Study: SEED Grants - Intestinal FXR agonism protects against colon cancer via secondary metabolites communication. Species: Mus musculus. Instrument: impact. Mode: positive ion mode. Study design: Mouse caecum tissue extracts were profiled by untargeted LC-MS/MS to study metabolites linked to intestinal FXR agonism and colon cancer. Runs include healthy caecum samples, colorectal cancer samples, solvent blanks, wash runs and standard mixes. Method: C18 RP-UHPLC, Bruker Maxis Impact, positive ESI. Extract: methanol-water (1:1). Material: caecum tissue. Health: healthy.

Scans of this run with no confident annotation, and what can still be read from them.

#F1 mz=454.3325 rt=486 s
183.1024; 0.136 / 182.1005; 0.042 / 173.1396; 0.046 / 166.0858; 0.270 = C9H12NO2+ / 121.0826; 0.084 / 120.0805; 1.000 = C8H10N+ / 93.0725; 0.049
Likely formula C29H43NO3 ([M+H]+, ion C29H44NO3+). This scan alone may not settle the call. Confidence 0.89.

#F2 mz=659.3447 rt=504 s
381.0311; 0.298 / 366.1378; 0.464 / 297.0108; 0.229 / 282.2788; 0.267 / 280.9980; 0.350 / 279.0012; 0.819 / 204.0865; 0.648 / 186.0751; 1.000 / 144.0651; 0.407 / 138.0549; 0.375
Fragments with one fitting formula: 144.0651 C6H10NO3+, 138.0549 C7H8NO2+.

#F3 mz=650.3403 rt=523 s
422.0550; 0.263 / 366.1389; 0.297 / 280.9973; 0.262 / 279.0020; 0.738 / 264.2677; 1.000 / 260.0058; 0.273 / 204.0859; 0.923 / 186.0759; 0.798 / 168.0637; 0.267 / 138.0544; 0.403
No annotation.

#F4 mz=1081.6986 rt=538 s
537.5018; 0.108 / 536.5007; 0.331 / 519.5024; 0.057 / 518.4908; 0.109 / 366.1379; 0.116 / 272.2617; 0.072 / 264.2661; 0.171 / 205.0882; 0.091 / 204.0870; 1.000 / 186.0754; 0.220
No confident match or formula.

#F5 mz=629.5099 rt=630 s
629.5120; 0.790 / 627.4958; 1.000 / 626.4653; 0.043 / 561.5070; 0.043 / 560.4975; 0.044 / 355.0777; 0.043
Formula candidates: C35H69N2O7+ (score 0.19, explains 56%).
